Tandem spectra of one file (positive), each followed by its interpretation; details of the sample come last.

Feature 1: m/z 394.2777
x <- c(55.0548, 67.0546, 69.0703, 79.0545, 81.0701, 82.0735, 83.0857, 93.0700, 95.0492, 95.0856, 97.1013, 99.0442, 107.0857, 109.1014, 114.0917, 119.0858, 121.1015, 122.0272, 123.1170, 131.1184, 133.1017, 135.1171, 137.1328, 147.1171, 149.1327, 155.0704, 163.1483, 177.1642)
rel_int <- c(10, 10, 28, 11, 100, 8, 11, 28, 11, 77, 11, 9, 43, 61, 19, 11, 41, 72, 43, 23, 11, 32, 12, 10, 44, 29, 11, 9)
annotation <- c("C4H7+", "C5H7+", "C5H9+", "C6H7+", "C6H9+", NA, "C6H11+", "C7H9+", "C6H7O+", "C7H11+", "C7H13+", "C5H7O2+", "C8H11+", "C8H13+", "C6H12NO+", "C9H11+", "C9H13+", "C3H8NO2S+", "C9H15+", NA, "C10H13+", "C10H15+", "C10H17+", "C11H15+", "C11H17+", NA, "C12H19+", "C13H21+")
[M+H]+ of C23H39NO2S; best candidate, uncertain: S-geranylgeranyl-cysteine, CC(C)=CCCC(C)=CCCC(C)=CCCC(C)=CCSCC(N)C(=O)O. Likely class: Prenol lipids. (p = 0.57). It comes off at 315 s.
Possible structures for C23H39NO2S [M+H]+ (probability): S-geranylgeranyl-cysteine, CC(C)=CCCC(C)=CCCC(C)=CCCC(C)=CCSCC(N)C(=O)O, p=57% | CC(C)=CCCC(C)=CCC(C=C(C)CCC=C(C)C)SCC(N)C(=O)O, p=6% | CC(C)=CCCC(C)=CCCC(C)=CCCC(C)=CCNC(CS)C(=O)O, p=5% | CC(C)=CCCC(C)=CCCC(C)=CCCC(C)=CCOC(=O)C(N)CS, p=3% | other, p=29%

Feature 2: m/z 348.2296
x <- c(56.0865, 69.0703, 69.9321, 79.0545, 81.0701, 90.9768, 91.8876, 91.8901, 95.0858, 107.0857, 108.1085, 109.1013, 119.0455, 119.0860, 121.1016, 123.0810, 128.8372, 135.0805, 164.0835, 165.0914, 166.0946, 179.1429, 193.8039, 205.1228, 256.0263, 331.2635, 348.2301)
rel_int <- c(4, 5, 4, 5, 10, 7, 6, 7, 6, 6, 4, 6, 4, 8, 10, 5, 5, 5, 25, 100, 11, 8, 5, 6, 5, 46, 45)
annotation <- c(NA, "C5H9+", NA, "C6H7+", "C6H9+", NA, NA, NA, "C7H11+", "C8H11+", NA, "C8H13+", NA, "C9H11+", "C9H13+", "C8H11O+", NA, "C9H11O+", "C8H15KN+", "C10H13O2+", NA, "C12H19O+", NA, NA, NA, NA, "precursor")
Ion formula probably C19H35KNO2+. Another ion of the same compound would help confirm this. (p = 0.55). It comes off at 316 s.

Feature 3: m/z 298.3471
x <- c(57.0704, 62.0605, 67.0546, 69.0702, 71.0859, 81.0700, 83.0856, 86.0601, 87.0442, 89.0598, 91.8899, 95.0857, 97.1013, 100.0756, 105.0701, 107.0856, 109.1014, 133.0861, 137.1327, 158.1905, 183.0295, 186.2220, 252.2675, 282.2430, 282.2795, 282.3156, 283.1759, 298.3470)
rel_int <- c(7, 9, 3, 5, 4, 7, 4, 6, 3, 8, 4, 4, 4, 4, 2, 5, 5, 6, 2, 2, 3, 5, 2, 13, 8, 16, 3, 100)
The ion is C20H44N+. It comes off at 314 s.

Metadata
Sample origin: Homo sapiens
Mass spectrometer: Q Exactive
Preparation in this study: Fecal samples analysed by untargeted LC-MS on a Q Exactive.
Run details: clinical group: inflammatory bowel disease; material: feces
Project: IBD Stool Samples Metabolomics
Keywords: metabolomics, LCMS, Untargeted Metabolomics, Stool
